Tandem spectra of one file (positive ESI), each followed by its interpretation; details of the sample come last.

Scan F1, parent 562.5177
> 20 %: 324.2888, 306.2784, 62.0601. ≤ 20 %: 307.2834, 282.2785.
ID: C36H68NO3+; most likely C36H67NO3 as [M+H]+. No structure assigned. Likely class: Fatty Acyls. tR 11.3 min.
Chance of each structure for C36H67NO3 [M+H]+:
  0.15 CCCCCC=CCC=CCCCCCCCC(=O)NCCOC(=O)CCCCCCCCCCCCCCC (in silico)
  0.07 N-hexadecanoyl-N-(2-hydroxyethyl)octadeca-9,12-dienamide, CCCCCC=CCC=CCCCCCCCC(=O)N(CCO)C(=O)CCCCCCCCCCCCCCC
  0.06 2-(hexadecanoylamino)ethyl (9Z,12Z)-octadeca-9,12-dienoate, CCCCCC=CCC=CCCCCCCCC(=O)OCCNC(=O)CCCCCCCCCCCCCCC
  0.72 none of these

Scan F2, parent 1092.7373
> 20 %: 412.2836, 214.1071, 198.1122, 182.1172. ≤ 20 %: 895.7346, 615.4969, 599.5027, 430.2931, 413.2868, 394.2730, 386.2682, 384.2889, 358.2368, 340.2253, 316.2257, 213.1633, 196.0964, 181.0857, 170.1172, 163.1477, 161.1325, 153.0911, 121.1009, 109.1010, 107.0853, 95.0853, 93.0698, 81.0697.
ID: Fragments with one fitting formula: 170.1172 C9H16NO2+, 161.1325 C12H17+, 153.0911 C9H13O2+, 121.1009 C9H13+, 109.1010 C8H13+, 107.0853 C8H11+, 95.0853 C7H11+, 81.0697 C6H9+. No formula scored well. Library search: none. tR 11.4 min.

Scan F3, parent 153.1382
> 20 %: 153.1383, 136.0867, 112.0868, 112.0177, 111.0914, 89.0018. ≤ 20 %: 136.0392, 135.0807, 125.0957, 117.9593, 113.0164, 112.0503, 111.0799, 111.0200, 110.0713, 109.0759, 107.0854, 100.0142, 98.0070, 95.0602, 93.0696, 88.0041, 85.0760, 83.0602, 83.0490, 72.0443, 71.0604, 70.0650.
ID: Mass differences fit C3H6 to 111.0914. Composition C9H17N2+; not identified further. This ion alone may not settle the call. Some main peaks are unassigned, so the spectrum may be mixed. tR 11.4 min.

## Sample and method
Organism or sample type: Alternaria
Mass spectrometer: Q Exactive
Run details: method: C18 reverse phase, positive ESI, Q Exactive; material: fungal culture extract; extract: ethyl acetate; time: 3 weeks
Title: Chemical and Genetic Fungal Diversity
Tags: LCMS, ALTERNARIA
